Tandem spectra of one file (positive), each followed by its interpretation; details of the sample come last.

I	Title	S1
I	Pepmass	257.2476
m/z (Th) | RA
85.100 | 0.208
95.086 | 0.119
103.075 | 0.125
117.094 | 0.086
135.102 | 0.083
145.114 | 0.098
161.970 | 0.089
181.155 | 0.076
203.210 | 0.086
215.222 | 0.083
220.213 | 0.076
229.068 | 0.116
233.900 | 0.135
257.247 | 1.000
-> Likely formula C16H32O2 ([M+H]+, ion C16H33O2+). It comes off at 6.7 min.

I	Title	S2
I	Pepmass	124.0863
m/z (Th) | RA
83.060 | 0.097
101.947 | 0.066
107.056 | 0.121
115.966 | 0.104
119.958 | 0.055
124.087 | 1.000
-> Ion formula C6H10N3+; adduct and structure open. This scan alone may not settle the call. It comes off at 6.9 min.

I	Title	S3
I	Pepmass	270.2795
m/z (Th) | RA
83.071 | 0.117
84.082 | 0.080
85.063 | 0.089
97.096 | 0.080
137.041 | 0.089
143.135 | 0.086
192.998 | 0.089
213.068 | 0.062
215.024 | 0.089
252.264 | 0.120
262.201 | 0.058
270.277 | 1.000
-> Tentative composition C17H36NO+. It comes off at 7.4 min.

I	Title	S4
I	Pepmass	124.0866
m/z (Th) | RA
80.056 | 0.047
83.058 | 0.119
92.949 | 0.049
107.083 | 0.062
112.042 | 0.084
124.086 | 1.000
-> Ion formula C6H10N3+; adduct and structure open. This scan alone may not settle the call. It comes off at 7.4 min.

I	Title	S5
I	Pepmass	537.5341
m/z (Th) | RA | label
281.293 | 0.214 | C18H37N2+
282.279 | 1.000 | C18H36NO+
283.280 | 0.142 | 
284.283 | 0.021 | 
299.306 | 0.414 | C18H39N2O+
300.309 | 0.110 | 
537.536 | 0.372 | C34H69N2O2+ precursor
-> [M+H]+ of C34H68N2O2; a weak lead is N-[2-(hexadecanoylamino)ethyl]hexadecanamide, CCCCCCCCCCCCCCCC(=O)NCCNC(=O)CCCCCCCCCCCCCCC or something close to it. It comes off at 7.5 min.
Candidates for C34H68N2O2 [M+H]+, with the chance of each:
- N-[2-(hexadecanoylamino)ethyl]hexadecanamide, CCCCCCCCCCCCCCCC(=O)NCCNC(=O)CCCCCCCCCCCCCCC: 0.68
- something else: 0.32

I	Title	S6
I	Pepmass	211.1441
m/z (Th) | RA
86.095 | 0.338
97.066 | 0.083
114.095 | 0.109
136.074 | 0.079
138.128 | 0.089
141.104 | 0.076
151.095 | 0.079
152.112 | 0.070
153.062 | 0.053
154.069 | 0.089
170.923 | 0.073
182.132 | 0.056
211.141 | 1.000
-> Fragments with one fitting formula: 138.128 C9H16N+, 97.066 C6H9O+, 86.095 C5H12N+. No confident formula. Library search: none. It comes off at 7.7 min.

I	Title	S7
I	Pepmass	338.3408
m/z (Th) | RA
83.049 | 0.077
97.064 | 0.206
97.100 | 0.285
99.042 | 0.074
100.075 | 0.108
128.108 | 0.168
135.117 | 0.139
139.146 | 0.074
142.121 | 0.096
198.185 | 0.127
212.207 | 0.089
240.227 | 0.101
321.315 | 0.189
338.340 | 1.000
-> Tentatively the lipid FA 22:1 amide (C22H43NO, [M+H]+). It comes off at 7.7 min.

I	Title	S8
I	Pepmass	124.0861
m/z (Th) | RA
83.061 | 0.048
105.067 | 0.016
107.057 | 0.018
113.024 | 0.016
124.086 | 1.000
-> Tentative composition C6H10N3+. It comes off at 8.1 min.

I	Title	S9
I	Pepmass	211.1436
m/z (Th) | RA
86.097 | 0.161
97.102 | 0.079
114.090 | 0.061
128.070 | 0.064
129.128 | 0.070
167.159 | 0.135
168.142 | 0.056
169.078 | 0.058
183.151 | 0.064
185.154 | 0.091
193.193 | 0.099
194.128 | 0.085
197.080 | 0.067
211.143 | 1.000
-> Likely formula C11H18N2O2 ([M+H]+, ion C11H19N2O2+). It comes off at 8.2 min.

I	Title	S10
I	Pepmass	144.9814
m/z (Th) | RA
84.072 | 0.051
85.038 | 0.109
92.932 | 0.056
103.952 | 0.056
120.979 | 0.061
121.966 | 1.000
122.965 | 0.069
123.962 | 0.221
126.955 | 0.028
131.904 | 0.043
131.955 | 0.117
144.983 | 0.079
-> Tentative composition C2H7ClO3P+. Much of the strong signal is not assigned to this ion. It comes off at 8.7 min.

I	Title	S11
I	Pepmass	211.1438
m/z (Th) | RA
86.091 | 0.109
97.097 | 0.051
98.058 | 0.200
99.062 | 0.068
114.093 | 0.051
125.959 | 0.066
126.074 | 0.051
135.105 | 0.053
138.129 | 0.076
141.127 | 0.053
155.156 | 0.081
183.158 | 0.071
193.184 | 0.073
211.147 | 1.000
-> No confident formula. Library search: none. It comes off at 8.8 min.

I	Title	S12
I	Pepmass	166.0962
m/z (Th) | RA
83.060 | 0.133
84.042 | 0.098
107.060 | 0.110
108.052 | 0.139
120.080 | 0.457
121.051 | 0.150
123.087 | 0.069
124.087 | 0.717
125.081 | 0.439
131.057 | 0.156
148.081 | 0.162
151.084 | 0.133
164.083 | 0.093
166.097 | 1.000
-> Tentative composition C8H12N3O+. This scan alone may not settle the call. It comes off at 8.9 min.

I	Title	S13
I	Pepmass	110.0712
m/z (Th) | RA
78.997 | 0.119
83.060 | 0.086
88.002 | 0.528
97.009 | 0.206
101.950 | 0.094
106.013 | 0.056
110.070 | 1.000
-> Likely formula C5H7N3 ([M+H]+, ion C5H8N3+). It comes off at 9.1 min.

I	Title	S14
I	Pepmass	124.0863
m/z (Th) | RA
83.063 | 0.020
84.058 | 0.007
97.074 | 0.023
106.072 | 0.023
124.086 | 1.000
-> Ion formula C6H10N3+; adduct and structure open. This scan alone may not settle the call. It comes off at 9.1 min.

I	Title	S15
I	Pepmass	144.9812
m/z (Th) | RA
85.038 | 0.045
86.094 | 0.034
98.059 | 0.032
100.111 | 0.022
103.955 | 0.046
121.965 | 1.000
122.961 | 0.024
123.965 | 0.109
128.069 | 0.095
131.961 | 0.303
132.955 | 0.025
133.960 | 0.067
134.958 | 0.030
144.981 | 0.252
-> Reads as inorganic or metal-containing ion. It comes off at 9.3 min.

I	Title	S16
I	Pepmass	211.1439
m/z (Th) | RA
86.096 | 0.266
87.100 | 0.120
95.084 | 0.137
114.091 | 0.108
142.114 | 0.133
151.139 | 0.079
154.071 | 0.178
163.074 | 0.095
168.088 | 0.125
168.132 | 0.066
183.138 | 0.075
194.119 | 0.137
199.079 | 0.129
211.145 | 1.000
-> Ion formula C11H19N2O2+; adduct and structure open. It comes off at 9.3 min.

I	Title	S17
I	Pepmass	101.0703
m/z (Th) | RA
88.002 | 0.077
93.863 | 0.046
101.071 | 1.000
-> Tentative composition C4H9N2O+. This scan alone may not settle the call. It comes off at 9.4 min.

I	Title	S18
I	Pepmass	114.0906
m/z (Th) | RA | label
79.055 | 0.077 | C6H7+ (H2O + NH3 lost)
86.060 | 0.077 | C4H8NO+ (C2H4 lost)
99.005 | 0.093 | 
114.091 | 1.000 | C6H12NO+ precursor
-> Likely formula C6H11NO ([M+H]+, ion C6H12NO+). It comes off at 9.4 min.
Candidates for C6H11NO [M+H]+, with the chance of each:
- 1-Ethyl-2-pyrrolidinone, CCN1CCCC1=O: 0.29
- something else: 0.71

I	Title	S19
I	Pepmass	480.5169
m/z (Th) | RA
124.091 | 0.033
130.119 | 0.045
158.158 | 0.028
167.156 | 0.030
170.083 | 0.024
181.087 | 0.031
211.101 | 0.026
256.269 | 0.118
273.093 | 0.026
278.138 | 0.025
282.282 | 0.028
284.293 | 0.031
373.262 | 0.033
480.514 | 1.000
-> Tentative composition C32H66NO+. This scan alone may not settle the call. It comes off at 9.5 min.

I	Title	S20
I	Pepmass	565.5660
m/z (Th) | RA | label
281.294 | 0.302 | C18H37N2+
282.279 | 0.988 | C18H36NO+
283.283 | 0.182 | 
284.281 | 0.026 | 
299.305 | 0.698 | C18H39N2O+
300.308 | 0.096 | 
309.325 | 0.344 | C20H41N2+
310.310 | 0.986 | C20H40NO+
311.312 | 0.247 | 
327.338 | 0.609 | C20H43N2O+
328.341 | 0.127 | 
329.344 | 0.023 | 
547.554 | 0.037 | 
565.566 | 1.000 | C36H73N2O2+ precursor
-> [M+H]+ of C36H72N2O2; probably N-[2-(hexadecanoylamino)ethyl]octadecanamide, CCCCCCCCCCCCCCCCCC(=O)NCCNC(=O)CCCCCCCCCCCCCCC or a near isomer. Likely class: Fatty Acyls. It comes off at 9.6 min.
Candidates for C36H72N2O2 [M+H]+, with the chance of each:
- N-[2-(hexadecanoylamino)ethyl]octadecanamide, CCCCCCCCCCCCCCCCCC(=O)NCCNC(=O)CCCCCCCCCCCCCCC: 0.73
- something else: 0.27

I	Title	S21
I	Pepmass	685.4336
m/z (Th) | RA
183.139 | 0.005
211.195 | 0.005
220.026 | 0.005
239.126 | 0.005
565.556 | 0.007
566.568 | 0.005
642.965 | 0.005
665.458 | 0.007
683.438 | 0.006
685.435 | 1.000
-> Tentative composition C42H63NaO4P+. This scan alone may not settle the call. It comes off at 9.6 min.

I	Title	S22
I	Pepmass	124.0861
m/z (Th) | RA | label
83.060 | 0.018 | C4H7N2+ (C2H3N lost)
92.010 | 0.010 | 
106.072 | 0.007 | 
124.086 | 1.000 | C6H10N3+ precursor
-> Tentative composition C6H10N3+. It comes off at 9.8 min.

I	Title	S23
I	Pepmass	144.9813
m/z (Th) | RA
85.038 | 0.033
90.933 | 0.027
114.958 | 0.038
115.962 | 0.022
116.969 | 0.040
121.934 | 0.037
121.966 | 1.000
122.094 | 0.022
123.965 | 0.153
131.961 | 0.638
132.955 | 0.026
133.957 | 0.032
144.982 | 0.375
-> Reads as inorganic or metal-containing ion. It comes off at 9.8 min.

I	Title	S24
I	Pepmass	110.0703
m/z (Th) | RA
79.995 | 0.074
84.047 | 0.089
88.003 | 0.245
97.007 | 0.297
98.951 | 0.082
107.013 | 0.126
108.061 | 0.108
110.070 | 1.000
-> Ion formula C5H8N3+; adduct and structure open. This scan alone may not settle the call. It comes off at 9.8 min.

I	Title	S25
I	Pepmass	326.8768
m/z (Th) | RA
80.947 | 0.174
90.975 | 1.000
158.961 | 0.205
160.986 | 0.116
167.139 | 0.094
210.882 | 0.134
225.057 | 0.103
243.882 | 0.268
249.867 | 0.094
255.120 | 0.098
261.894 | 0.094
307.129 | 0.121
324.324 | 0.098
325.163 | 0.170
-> Reads as salt cluster ion (C2H4O4Cl2F3Na3K+). This scan alone may not settle the call. It comes off at 9.9 min.

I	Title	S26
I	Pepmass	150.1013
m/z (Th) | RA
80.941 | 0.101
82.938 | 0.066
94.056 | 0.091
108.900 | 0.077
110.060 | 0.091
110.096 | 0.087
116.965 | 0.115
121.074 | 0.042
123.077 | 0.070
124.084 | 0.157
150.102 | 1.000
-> Tentative composition C8H12N3+. This scan alone may not settle the call. It comes off at 9.9 min.

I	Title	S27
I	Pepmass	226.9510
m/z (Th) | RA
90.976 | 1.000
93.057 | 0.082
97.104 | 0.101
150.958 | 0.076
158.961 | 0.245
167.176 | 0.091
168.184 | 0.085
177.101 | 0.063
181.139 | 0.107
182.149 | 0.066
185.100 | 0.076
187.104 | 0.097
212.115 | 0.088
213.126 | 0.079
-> Reads as salt cluster ion (C3HO4F3Na3+). This scan alone may not settle the call. It comes off at 9.9 min.

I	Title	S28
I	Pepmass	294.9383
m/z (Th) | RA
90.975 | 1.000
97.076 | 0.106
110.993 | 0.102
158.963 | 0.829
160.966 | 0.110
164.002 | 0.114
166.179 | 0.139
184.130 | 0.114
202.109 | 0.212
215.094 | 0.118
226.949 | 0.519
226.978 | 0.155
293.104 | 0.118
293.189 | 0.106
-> No confident formula. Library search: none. It comes off at 10.0 min.

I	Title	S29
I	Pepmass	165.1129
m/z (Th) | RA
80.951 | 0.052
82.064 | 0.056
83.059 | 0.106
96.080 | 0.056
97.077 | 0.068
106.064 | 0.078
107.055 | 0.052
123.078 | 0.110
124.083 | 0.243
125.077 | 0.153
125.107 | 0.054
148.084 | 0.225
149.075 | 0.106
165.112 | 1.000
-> Ion formula C8H13N4+; adduct and structure open. This scan alone may not settle the call. It comes off at 10.0 min.

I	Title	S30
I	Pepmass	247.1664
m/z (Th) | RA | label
83.061 | 0.040 | C4H7N2+
96.058 | 0.020 | 
107.059 | 0.029 | 
124.086 | 1.000 | C6H10N3+
125.088 | 0.178 | 
148.086 | 0.135 | C8H10N3+ (C4H9N3 lost)
157.173 | 0.024 | 
165.112 | 0.037 | 
166.117 | 0.033 | 
177.122 | 0.028 | 
200.090 | 0.023 | 
200.859 | 0.024 | 
206.138 | 0.033 | 
-> Tentative composition C12H19N6+. It comes off at 10.0 min.

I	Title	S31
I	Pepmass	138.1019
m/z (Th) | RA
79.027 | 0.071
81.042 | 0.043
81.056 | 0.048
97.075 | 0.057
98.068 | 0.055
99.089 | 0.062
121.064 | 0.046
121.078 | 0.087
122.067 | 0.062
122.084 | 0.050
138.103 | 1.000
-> Tentative composition C7H12N3+. It comes off at 10.0 min.

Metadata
Study organism: Homo sapiens
Acquired on: maXis
Study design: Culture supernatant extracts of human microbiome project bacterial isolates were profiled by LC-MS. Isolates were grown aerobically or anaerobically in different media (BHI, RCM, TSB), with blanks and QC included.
Sample metadata: strain: Gardnerella vaginalis JCP8151A; method: C18 reverse phase, positive ESI, maXis Impact HD; setting: anaerobic; medium: brain heart infusion broth; material: culture supernatant; extract: SPE, 100% methanol elution
Data set: HMP cultures full set
Tags: bacteria, cultures, gut
